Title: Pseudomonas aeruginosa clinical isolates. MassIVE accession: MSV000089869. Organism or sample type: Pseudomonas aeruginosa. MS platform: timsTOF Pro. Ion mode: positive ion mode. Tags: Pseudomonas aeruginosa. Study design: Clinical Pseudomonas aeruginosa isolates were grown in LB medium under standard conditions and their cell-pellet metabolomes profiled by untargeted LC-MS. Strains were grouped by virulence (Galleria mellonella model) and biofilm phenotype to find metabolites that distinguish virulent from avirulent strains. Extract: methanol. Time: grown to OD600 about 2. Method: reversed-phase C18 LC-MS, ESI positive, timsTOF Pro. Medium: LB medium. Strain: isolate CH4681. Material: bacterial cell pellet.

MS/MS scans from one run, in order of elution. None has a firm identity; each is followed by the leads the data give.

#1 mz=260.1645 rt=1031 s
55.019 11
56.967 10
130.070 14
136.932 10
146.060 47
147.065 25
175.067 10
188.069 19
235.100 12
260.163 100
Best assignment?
[M+H]+ of C16H21NO2; a weak lead is 2-heptyl-3-hydroxy-4(1H)-Quinolone, CCCCCCCc1nc2ccccc2c(O)c1O or something close to it.

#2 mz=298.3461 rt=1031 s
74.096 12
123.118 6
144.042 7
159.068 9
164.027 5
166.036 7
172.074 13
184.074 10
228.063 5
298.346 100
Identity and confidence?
Fragments with one fitting formula: 74.096 C4H12N+.

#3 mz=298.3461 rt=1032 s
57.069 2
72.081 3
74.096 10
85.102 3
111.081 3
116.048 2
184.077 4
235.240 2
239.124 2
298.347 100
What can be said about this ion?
The ion is C20H44N+.

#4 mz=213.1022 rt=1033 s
69.070 6 C5H9+
115.050 5
118.063 9
149.132 5
155.059 12
169.076 44 C11H9N2+ loss of C2H4O
170.083 33 C11H10N2+•
171.091 5
198.078 16 C12H10N2O+•
213.103 100 C13H13N2O+ precursor
What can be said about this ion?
[M+H]+ of C13H12N2O; a weak lead is Harmine, COc1ccc2c(c1)[nH]c1c(C)nccc12 or something close to it. This scan alone may not settle the call.
Ranked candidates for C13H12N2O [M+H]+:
Harmine, COc1ccc2c(c1)[nH]c1c(C)nccc12: 0.35
6-Methoxyharman, COc1ccc2[nH]c3c(C)nccc3c2c1: 0.15
7-methoxy-1-methyl-2H-pyrido[3,4-b]indole, COc1ccc2c3cc[nH]c(C)c-3nc2c1: 0.11
7-methoxy-1-methyl-5H-pyrido[4,3-b]indole, COc1ccc2c(c1)[nH]c1ccnc(C)c12: 0.03
none of these: 0.36

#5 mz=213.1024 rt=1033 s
93.070 7 C7H9+
144.080 9 C10H10N+ loss of C3H3NO
153.063 7
154.072 8
164.051 9
169.076 66 C11H9N2+ loss of C2H4O
170.082 30
171.087 12
198.078 76 C12H10N2O+•
213.103 100 C13H13N2O+ precursor
What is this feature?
Likely Harmine, COc1ccc2c(c1)[nH]c1c(C)nccc12 (C13H12N2O, [M+H]+). This scan alone may not settle the call.
Ranked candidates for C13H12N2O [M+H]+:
Harmine, COc1ccc2c(c1)[nH]c1c(C)nccc12: 0.70
4-Methoxy-1-methyl-9h-pyrido[3,4-b]indole, COc1cnc(C)c2[nH]c3ccccc3c12: 0.06
none of these: 0.24

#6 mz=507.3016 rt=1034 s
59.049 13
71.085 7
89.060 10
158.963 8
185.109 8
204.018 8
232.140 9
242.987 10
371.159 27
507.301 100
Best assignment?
Fragments with one fitting formula: 89.060 C4H9O2+, 71.085 C5H11+, 59.049 C3H7O+. Often a marker: 89.060 (polyethylene glycol unit); isomers are possible.

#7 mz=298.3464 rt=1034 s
57.070 3 C4H9+
58.065 3 C3H8N+
58.072 1
72.080 2 C4H10N+
74.096 14 C4H12N+
95.087 1
111.115 1
159.067 2
184.074 1
298.347 100 C20H44N+ precursor
Which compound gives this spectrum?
The ion is C20H44N+. This scan alone may not settle the call.

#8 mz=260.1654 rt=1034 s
118.062 12
130.065 15 C9H8N+
145.050 12
146.059 45 C9H8NO+
147.066 25
158.057 13
175.063 35 C10H9NO2+•
187.061 10
188.072 16
260.164 100 C16H22NO2+ precursor
Which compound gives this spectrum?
[M+H]+ of C16H21NO2; a weak lead is 2-heptyl-3-hydroxy-4(1H)-Quinolone, CCCCCCCc1nc2ccccc2c(O)c1O or something close to it. This scan alone may not settle the call.
Ranked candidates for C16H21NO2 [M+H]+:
2-heptyl-3-hydroxy-4(1H)-Quinolone, CCCCCCCc1nc2ccccc2c(O)c1O: 0.35
none of these: 0.65

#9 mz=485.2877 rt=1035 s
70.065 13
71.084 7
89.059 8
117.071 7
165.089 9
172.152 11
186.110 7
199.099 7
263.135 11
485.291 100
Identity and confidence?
Fragments with one fitting formula: 89.059 C4H9O2+, 70.065 C4H8N+. Often a marker: 89.059 (polyethylene glycol unit), 70.065 (proline immonium); isomers are possible.

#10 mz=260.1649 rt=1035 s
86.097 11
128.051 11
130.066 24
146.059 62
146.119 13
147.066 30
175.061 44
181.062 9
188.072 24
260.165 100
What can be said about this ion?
The ion is C16H22NO2+. This scan alone may not settle the call.

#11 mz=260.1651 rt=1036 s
118.068 12
129.058 12 C9H7N+•
142.065 14 C10H8N+
146.060 86 C9H8NO+
147.067 28 C9H9NO+•
152.063 9
174.053 9
175.063 51 C10H9NO2+•
188.072 23
260.165 100 C16H22NO2+ precursor
Best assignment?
[M+H]+ of C16H21NO2; best candidate, uncertain: 2-heptyl-3-hydroxy-4(1H)-Quinolone, CCCCCCCc1nc2ccccc2c(O)c1O.
Ranked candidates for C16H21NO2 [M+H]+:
2-heptyl-3-hydroxy-4(1H)-Quinolone, CCCCCCCc1nc2ccccc2c(O)c1O: 0.69
none of these: 0.31

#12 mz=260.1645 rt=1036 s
130.060 10
146.061 60 C9H8NO+
147.068 40 C9H9NO+•
154.933 10
155.104 20
170.063 10
175.063 56 C10H9NO2+•
183.112 10
188.069 45
260.165 100 C16H22NO2+ precursor
What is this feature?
Likely 2-heptyl-3-hydroxy-4(1H)-Quinolone, CCCCCCCc1nc2ccccc2c(O)c1O (C16H21NO2, [M+H]+). This scan alone may not settle the call.
Ranked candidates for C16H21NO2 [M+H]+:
2-heptyl-3-hydroxy-4(1H)-Quinolone, CCCCCCCc1nc2ccccc2c(O)c1O: 0.75
none of these: 0.25

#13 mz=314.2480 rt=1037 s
130.065 11 C9H8N+
155.119 6
159.068 60 C10H9NO+•
160.072 18
172.076 66 C11H10NO+
175.063 7
183.068 7
186.055 6
186.093 6
314.249 100 C21H32NO+ precursor
What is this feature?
Best ion formula, uncertain: C21H32NO+.
Ranked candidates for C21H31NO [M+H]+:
2-Dodecyl-1H-quinolin-4-one, CCCCCCCCCCCCc1cc(=O)c2ccccc2[nH]1: 0.40
2-dodecylquinolin-8-ol, CCCCCCCCCCCCc1ccc2cccc(O)c2n1: 0.04
none of these: 0.56

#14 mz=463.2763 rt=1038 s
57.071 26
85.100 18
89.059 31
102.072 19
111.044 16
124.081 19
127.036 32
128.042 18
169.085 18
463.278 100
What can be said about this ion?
Fragments with one fitting formula: 111.044 C6H7O2+, 89.059 C4H9O2+. Often a marker: 89.059 (polyethylene glycol unit); isomers are possible.

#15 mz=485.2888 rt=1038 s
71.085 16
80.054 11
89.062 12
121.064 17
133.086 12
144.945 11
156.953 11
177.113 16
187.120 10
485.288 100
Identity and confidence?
Fragments with one fitting formula: 133.086 C6H13O3+, 71.085 C5H11+. Often a marker: 133.086 (polyethylene glycol unit); isomers are possible.
